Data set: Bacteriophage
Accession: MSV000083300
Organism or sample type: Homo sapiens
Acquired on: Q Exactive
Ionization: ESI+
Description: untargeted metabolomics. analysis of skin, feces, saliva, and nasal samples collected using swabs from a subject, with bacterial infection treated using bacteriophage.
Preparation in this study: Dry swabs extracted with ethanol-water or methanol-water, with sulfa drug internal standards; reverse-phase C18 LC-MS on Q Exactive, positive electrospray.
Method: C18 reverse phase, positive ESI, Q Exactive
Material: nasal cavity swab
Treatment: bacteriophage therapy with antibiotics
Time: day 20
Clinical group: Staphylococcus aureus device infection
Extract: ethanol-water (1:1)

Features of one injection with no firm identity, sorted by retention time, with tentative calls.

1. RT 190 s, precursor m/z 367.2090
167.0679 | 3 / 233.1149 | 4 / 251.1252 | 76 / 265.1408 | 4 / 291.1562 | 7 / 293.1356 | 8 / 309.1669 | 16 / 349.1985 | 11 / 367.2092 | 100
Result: C18H32NaO6+; most likely C18H32O6 as [M+Na]+. No structure assigned. (p = 0.88).
Assigned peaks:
  167.0679 = C7H12NaO3+
  233.1149 = C12H18NaO3+
  251.1252 = C12H20NaO4+
  265.1408 = C13H22NaO4+
  291.1562 = C15H24NaO4+
  293.1356 = C14H22NaO5+
  309.1669 = C15H26NaO5+
  349.1985 = C18H30NaO5+
  367.2092 = C18H32NaO6+ (precursor)

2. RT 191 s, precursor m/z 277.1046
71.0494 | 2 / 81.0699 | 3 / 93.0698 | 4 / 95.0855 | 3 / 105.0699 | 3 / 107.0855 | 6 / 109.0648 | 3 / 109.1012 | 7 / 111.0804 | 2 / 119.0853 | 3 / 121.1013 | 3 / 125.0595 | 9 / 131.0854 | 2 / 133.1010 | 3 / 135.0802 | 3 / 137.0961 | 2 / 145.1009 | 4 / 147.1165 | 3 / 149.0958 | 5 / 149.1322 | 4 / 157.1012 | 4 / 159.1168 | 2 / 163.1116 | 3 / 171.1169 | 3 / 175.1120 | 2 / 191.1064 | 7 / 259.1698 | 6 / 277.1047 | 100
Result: C13H18NaO5+; most likely C13H18O5 as [M+Na]+. No structure assigned. (p = 0.79).
Assigned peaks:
  71.0494 = C4H7O+
  81.0699 = C6H9+
  93.0698 = C7H9+
  95.0855 = C7H11+
  105.0699 = C8H9+
  107.0855 = C8H11+
  109.0648 = C7H9O+
  109.1012 = C8H13+
  111.0804 = C7H11O+
  119.0853 = C9H11+
  121.1013 = C9H13+
  125.0595 = C7H9O2+
  131.0854 = C10H11+
  133.1010 = C10H13+
  135.0802 = C9H11O+
  137.0961 = C9H13O+
  145.1009 = C11H13+
  147.1165 = C11H15+
  149.0958 = C10H13O+
  149.1322 = C11H17+
  157.1012 = C12H13+
  159.1168 = C12H15+
  163.1116 = C11H15O+
  175.1120 = C12H15O+
  191.1064 = C12H15O2+
  277.1047 = C13H18NaO5+ (precursor)

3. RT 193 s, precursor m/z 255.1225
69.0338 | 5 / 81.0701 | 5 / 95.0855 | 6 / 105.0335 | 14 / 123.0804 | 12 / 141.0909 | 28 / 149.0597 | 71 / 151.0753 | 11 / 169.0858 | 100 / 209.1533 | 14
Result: C13H19O5+; most likely C13H18O5 as [M+H]+. No structure assigned. (p = 0.86).
Assigned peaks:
  69.0338 = C4H5O+
  81.0701 = C6H9+
  95.0855 = C7H11+
  105.0335 = C7H5O+
  123.0804 = C8H11O+
  141.0909 = C8H13O2+
  149.0597 = C9H9O2+
  151.0753 = C9H11O2+
  169.0858 = C9H13O3+

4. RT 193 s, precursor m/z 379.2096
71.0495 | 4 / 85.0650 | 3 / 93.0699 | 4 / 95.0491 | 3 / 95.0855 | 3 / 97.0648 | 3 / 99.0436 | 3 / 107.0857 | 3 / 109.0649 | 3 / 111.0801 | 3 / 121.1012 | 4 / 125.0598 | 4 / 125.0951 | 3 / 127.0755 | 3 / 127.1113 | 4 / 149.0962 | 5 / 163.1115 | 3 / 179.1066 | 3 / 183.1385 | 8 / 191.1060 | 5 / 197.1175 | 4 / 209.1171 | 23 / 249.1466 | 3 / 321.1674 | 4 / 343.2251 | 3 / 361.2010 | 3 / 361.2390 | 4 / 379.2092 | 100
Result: Ion formula probably C19H32NaO6+. This scan alone may not settle the call. (p = 0.64).
Assigned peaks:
  71.0495 = C4H7O+
  85.0650 = C5H9O+
  93.0699 = C7H9+
  95.0491 = C6H7O+
  95.0855 = C7H11+
  97.0648 = C6H9O+
  99.0436 = C5H7O2+
  107.0857 = C8H11+
  109.0649 = C7H9O+
  111.0801 = C7H11O+
  121.1012 = C9H13+
  125.0598 = C7H9O2+
  125.0951 = C8H13O+
  127.0755 = C7H11O2+
  127.1113 = C8H15O+
  149.0962 = C10H13O+
  163.1115 = C11H15O+
  179.1066 = C11H15O2+
  183.1385 = C11H19O2+
  191.1060 = C12H15O2+
  197.1175 = C11H17O3+
  209.1171 = C12H17O3+
  249.1466 = C13H22NaO3+
  321.1674 = C16H26NaO5+
  379.2092 = C19H32NaO6+ (precursor)

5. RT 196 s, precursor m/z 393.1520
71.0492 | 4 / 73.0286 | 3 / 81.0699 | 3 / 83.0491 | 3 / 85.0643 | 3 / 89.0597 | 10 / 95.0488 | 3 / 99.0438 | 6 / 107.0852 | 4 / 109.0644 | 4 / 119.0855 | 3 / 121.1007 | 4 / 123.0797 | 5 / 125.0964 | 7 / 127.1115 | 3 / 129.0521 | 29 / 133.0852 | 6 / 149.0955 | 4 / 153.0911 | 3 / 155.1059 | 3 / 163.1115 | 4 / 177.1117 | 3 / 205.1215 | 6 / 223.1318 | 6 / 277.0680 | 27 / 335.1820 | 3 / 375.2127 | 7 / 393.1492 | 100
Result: Low-mass fragments fit 163.1115 C11H15O+, 153.0911 C9H13O2+, 127.1115 C8H15O+, 125.0964 C8H13O+, 121.1007 C9H13+, 119.0855 C9H11+, 109.0644 C7H9O+, 107.0852 C8H11+, 99.0438 C5H7O2+, 95.0488 C6H7O+, 89.0597 C4H9O2+, 83.0491 C5H7O+, 81.0699 C6H9+, 73.0286 C3H5O2+, 71.0492 C4H7O+. Commonly read as 89.0597 (polyethylene glycol unit), though other structures fit. Tentative formulas, best first: C18H26NaO8+ (77% of fragment height).

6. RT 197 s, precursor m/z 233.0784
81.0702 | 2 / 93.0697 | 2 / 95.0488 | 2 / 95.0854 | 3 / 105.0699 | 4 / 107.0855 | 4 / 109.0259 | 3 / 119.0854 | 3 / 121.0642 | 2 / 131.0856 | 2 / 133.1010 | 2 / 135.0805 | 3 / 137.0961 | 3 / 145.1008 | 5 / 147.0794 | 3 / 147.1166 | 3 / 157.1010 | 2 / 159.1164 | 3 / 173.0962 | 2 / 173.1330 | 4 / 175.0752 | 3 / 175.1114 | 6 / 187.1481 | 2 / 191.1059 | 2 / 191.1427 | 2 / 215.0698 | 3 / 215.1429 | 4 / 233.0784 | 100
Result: Ion formula probably C11H14NaO4+. (p = 0.59).
Assigned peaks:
  81.0702 = C6H9+
  93.0697 = C7H9+
  95.0488 = C6H7O+
  95.0854 = C7H11+
  105.0699 = C8H9+
  107.0855 = C8H11+
  109.0259 = C4H6NaO2+
  119.0854 = C9H11+
  121.0642 = C8H9O+
  131.0856 = C10H11+
  135.0805 = C9H11O+
  137.0961 = C9H13O+
  147.0794 = C10H11O+
  175.0752 = C11H11O2+
  233.0784 = C11H14NaO4+ (precursor)

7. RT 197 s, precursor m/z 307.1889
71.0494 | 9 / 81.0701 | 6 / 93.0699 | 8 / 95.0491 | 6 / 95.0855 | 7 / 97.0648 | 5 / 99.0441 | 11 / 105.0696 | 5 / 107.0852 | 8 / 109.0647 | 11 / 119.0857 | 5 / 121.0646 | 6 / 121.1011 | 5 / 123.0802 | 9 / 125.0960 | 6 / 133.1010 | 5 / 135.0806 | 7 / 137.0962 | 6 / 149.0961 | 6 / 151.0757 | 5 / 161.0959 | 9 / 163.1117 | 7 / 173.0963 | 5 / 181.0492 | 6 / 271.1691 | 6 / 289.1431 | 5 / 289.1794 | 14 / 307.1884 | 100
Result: Neutral losses: H2O to 289.1794, 2 H2O to 271.1691. Low-mass fragments fit 163.1117 C11H15O+, 151.0757 C9H11O2+, 149.0961 C10H13O+, 137.0962 C9H13O+, 135.0806 C9H11O+, 133.1010 C10H13+, 125.0960 C8H13O+, 123.0802 C8H11O+, 121.1011 C9H13+, 121.0646 C8H9O+, 119.0857 C9H11+, 109.0647 C7H9O+, 107.0852 C8H11+, 105.0696 C8H9+, 99.0441 C5H7O2+, 97.0648 C6H9O+, 95.0855 C7H11+, 95.0491 C6H7O+, 93.0699 C7H9+, 81.0701 C6H9+, 71.0494 C4H7O+. Tentative formulas, best first: C13H28ClN4O2+ (100% of fragment height). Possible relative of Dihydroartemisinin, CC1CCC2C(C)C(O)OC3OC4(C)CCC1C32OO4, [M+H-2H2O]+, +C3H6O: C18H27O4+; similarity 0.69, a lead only.

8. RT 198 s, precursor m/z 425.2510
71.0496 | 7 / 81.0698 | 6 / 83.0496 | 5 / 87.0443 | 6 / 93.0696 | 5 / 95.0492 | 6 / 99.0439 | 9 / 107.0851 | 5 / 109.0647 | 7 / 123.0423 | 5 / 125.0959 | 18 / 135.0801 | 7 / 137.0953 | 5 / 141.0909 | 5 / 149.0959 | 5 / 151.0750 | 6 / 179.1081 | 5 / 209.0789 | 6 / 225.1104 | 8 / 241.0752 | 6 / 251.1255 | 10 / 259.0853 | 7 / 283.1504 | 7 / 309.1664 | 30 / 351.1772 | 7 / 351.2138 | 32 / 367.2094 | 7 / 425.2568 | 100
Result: Low-mass fragments fit 149.0959 C10H13O+, 141.0909 C8H13O2+, 135.0801 C9H11O+, 125.0959 C8H13O+, 109.0647 C7H9O+, 107.0851 C8H11+, 99.0439 C5H7O2+, 95.0492 C6H7O+, 93.0696 C7H9+, 87.0443 C4H7O2+, 83.0496 C5H7O+, 81.0698 C6H9+, 71.0496 C4H7O+. Tentative formulas, best first: C21H38NaO7+ (87% of fragment height).

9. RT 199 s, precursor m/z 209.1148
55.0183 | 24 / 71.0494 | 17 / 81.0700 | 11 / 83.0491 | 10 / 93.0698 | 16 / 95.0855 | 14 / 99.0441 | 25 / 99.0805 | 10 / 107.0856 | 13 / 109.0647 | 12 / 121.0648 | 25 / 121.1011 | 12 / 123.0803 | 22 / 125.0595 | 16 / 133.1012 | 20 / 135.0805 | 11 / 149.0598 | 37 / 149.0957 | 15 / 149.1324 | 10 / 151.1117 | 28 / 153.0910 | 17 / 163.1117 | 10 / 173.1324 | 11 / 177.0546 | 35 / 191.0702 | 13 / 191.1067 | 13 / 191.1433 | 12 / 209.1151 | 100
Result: Ion formula probably C10H18NaO3+. The call may need more than this one scan. (p = 0.73).
Assigned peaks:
  55.0183 = C3H3O+
  71.0494 = C4H7O+
  81.0700 = C6H9+
  83.0491 = C5H7O+
  93.0698 = C7H9+
  95.0855 = C7H11+
  99.0441 = C5H7O2+
  99.0805 = C6H11O+
  107.0856 = C8H11+
  109.0647 = C7H9O+
  121.0648 = C8H9O+
  121.1011 = C9H13+
  123.0803 = C8H11O+
  125.0595 = C7H9O2+
  133.1012 = C10H13+
  135.0805 = C9H11O+
  149.0957 = C10H13O+
  151.1117 = C10H15O+
  153.0910 = C9H13O2+
  209.1151 = C10H18NaO3+ (precursor)

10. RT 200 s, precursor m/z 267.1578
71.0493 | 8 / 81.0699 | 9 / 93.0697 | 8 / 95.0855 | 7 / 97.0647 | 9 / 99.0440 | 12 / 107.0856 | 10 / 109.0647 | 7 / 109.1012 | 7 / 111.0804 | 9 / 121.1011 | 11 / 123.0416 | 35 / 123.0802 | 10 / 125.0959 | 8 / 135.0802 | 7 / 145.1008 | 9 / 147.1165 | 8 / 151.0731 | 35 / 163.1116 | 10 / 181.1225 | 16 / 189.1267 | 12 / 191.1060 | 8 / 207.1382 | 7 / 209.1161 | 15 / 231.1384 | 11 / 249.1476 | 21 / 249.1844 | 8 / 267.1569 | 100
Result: Neutral losses: H2O to 249.1476, C6H10O4 to 121.1011. Low-mass fragments fit 163.1116 C11H15O+, 147.1165 C11H15+, 145.1008 C11H13+, 135.0802 C9H11O+, 125.0959 C8H13O+, 123.0802 C8H11O+, 121.1011 C9H13+, 111.0804 C7H11O+, 109.1012 C8H13+, 109.0647 C7H9O+, 107.0856 C8H11+, 99.0440 C5H7O2+, 97.0647 C6H9O+, 95.0855 C7H11+, 93.0697 C7H9+, 81.0699 C6H9+, 71.0493 C4H7O+.

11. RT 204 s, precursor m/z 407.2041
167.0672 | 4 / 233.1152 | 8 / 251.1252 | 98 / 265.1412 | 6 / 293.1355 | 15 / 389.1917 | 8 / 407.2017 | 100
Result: Ion formula probably C20H32NaO7+. This scan alone may not settle the call. (p = 0.75).
Assigned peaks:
  167.0672 = C7H12NaO3+
  233.1152 = C12H18NaO3+
  251.1252 = C12H20NaO4+
  265.1412 = C13H22NaO4+
  293.1355 = C14H22NaO5+
  407.2017 = C20H32NaO7+ (precursor)

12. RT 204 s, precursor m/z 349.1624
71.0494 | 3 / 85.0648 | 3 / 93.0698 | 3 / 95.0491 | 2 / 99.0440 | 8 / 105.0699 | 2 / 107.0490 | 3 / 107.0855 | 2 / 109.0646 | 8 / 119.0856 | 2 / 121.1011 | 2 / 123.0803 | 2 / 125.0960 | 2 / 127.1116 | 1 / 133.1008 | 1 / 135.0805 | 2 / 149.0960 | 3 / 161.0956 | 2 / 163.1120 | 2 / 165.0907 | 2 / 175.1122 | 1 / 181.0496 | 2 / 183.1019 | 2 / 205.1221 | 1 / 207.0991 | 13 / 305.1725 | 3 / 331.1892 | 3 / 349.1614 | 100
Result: Neutral losses: CO2 to 305.1725. Low-mass fragments fit 163.1120 C11H15O+, 149.0960 C10H13O+, 135.0805 C9H11O+, 133.1008 C10H13+, 127.1116 C8H15O+, 125.0960 C8H13O+, 123.0803 C8H11O+, 121.1011 C9H13+, 119.0856 C9H11+, 109.0646 C7H9O+, 107.0855 C8H11+, 107.0490 C7H7O+, 105.0699 C8H9+, 99.0440 C5H7O2+, 95.0491 C6H7O+, 93.0698 C7H9+, 85.0648 C5H9O+, 71.0494 C4H7O+.

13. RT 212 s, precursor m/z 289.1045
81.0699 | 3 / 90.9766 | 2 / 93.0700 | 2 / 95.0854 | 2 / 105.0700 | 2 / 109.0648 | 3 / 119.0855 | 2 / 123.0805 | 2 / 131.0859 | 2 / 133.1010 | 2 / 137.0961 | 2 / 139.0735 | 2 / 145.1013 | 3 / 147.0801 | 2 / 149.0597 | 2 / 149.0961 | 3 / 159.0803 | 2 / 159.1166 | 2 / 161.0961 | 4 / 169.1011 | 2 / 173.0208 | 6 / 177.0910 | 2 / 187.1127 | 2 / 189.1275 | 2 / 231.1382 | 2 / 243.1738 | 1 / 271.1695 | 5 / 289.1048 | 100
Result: C14H18NaO5+; most likely C14H18O5 as [M+Na]+. No structure assigned. (p = 0.74).
Assigned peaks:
  81.0699 = C6H9+
  93.0700 = C7H9+
  95.0854 = C7H11+
  105.0700 = C8H9+
  109.0648 = C7H9O+
  119.0855 = C9H11+
  123.0805 = C8H11O+
  131.0859 = C10H11+
  133.1010 = C10H13+
  137.0961 = C9H13O+
  139.0735 = C6H12NaO2+
  145.1013 = C11H13+
  147.0801 = C10H11O+
  149.0597 = C9H9O2+
  149.0961 = C10H13O+
  159.0803 = C11H11O+
  159.1166 = C12H15+
  161.0961 = C11H13O+
  169.1011 = C13H13+
  173.0208 = C8H6NaO3+
  177.0910 = C11H13O2+
  289.1048 = C14H18NaO5+ (precursor)

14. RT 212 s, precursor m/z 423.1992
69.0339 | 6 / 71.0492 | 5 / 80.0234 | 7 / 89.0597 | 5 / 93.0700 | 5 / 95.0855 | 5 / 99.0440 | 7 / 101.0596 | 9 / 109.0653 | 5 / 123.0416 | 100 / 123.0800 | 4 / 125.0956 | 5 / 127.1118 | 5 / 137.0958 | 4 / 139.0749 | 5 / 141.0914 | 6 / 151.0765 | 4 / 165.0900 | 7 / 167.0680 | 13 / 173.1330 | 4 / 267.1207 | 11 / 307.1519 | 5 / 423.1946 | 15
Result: Ion formula probably C20H32NaO8+. Another ion of the same compound would help confirm this. (p = 0.60).
Assigned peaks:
  69.0339 = C4H5O+
  71.0492 = C4H7O+
  89.0597 = C4H9O2+
  93.0700 = C7H9+
  95.0855 = C7H11+
  99.0440 = C5H7O2+
  101.0596 = C5H9O2+
  109.0653 = C7H9O+
  123.0416 = C5H8NaO2+
  123.0800 = C8H11O+
  125.0956 = C8H13O+
  127.1118 = C8H15O+
  137.0958 = C9H13O+
  139.0749 = C8H11O2+
  141.0914 = C8H13O2+
  165.0900 = C10H13O2+
  167.0680 = C7H12NaO3+
  173.1330 = C13H17+
  267.1207 = C12H20NaO5+
  307.1519 = C15H24NaO5+
  423.1946 = C20H32NaO8+ (precursor)

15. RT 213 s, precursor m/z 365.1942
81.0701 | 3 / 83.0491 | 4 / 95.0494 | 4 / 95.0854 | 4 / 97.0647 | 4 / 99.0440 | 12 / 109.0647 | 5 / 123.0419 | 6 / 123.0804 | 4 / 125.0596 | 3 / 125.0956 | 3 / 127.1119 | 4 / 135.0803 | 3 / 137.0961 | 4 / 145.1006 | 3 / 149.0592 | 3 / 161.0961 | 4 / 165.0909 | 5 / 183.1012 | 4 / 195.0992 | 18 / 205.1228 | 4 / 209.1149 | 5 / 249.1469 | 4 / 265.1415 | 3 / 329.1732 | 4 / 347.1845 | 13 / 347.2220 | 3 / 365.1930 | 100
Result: C18H30NaO6+; most likely C18H30O6 as [M+Na]+. No structure assigned. This scan alone may not settle the call. (p = 0.74).
Assigned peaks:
  81.0701 = C6H9+
  83.0491 = C5H7O+
  95.0494 = C6H7O+
  95.0854 = C7H11+
  97.0647 = C6H9O+
  99.0440 = C5H7O2+
  109.0647 = C7H9O+
  123.0419 = C5H8NaO2+
  123.0804 = C8H11O+
  125.0596 = C7H9O2+
  125.0956 = C8H13O+
  127.1119 = C8H15O+
  135.0803 = C9H11O+
  137.0961 = C9H13O+
  145.1006 = C11H13+
  149.0592 = C9H9O2+
  161.0961 = C11H13O+
  165.0909 = C10H13O2+
  183.1012 = C10H15O3+
  195.0992 = C9H16NaO3+
  205.1228 = C13H17O2+
  209.1149 = C10H18NaO3+
  249.1469 = C13H22NaO3+
  265.1415 = C13H22NaO4+
  365.1930 = C18H30NaO6+ (precursor)
